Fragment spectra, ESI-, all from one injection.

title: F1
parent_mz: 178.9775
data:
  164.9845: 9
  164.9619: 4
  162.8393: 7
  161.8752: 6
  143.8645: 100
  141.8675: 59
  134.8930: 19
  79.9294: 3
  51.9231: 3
Likely inorganic or metal-containing ion. Retention 49 s. Energy setting: 30.

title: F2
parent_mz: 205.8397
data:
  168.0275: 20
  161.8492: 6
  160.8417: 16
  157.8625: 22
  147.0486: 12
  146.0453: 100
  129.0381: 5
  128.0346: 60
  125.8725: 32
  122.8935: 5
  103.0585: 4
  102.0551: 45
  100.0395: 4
Likely inorganic or metal-containing ion. A better scan would help confirm this. The spectrum may be mixed. Retention 49 s. Energy setting: 30.

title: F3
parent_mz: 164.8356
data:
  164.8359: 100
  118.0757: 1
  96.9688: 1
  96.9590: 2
Likely inorganic or metal-containing ion. A better scan would help confirm this. Retention 51 s. Energy setting: 30.

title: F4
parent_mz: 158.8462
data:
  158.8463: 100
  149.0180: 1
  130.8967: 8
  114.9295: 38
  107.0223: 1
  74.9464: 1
Likely inorganic or metal-containing ion. Retention 53 s. Energy setting: 30.

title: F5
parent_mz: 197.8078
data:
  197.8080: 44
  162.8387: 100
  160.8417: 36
Likely inorganic or metal-containing ion. Retention 57 s. Energy setting: 30.

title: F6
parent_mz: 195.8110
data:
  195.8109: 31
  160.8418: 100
Likely inorganic or metal-containing ion. A better scan would help confirm this. Retention 57 s. Energy setting: 30.

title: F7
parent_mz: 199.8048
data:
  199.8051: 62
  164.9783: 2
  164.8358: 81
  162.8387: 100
Likely inorganic or metal-containing ion. A better scan would help confirm this. Retention 57 s. Energy setting: 30.

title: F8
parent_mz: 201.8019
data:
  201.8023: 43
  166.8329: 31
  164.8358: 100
Likely inorganic or metal-containing ion. Retention 58 s. Energy setting: 30.

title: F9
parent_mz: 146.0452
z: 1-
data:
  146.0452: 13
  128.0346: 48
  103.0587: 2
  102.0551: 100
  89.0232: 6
The ion is C5H8NO4-. A better scan would help confirm this. Retention 58 s. Energy setting: 30.

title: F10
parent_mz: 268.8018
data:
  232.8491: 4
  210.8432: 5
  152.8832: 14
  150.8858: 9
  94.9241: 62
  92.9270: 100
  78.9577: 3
Likely inorganic or metal-containing ion. Retention 58 s. Energy setting: 30.

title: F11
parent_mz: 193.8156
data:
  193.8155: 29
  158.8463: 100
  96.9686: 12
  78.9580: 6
Likely inorganic or metal-containing ion. Retention 59 s. Energy setting: 30.

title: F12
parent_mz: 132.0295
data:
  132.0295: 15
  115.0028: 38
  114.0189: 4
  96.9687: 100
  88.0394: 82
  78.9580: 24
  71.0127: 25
The ion is C4H6NO4-. A better scan would help confirm this. Retention 59 s. Energy setting: 30.

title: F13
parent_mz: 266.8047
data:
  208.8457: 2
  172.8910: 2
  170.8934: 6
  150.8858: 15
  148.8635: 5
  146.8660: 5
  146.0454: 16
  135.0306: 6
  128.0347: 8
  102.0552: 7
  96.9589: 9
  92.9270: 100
Reads as salt cluster ion (Cl5Na4-). Retention 59 s. Energy setting: 30.

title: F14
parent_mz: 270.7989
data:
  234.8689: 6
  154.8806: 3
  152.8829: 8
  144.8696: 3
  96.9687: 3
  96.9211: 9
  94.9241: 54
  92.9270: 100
Likely inorganic or metal-containing ion. The spectrum may be mixed. Retention 59 s. Energy setting: 30.

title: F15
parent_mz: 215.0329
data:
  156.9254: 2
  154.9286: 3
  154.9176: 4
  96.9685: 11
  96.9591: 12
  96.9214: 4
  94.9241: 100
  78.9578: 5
Likely inorganic or metal-containing ion. The spectrum may be mixed. Retention 59 s. Energy setting: 30.

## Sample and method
Sample origin: Homo sapiens
MS platform: Thermo Q Exactive Orbitrap
Preparation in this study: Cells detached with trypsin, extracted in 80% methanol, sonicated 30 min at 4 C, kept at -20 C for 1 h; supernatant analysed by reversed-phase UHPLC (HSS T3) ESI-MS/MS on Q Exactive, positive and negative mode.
Time: 24 h
Strain: T24 bladder cancer cell line
Material: cultured cells
Method: negative mode, reversed phase
Sample: treatment: Hypoxia plus glucose restriction
Study: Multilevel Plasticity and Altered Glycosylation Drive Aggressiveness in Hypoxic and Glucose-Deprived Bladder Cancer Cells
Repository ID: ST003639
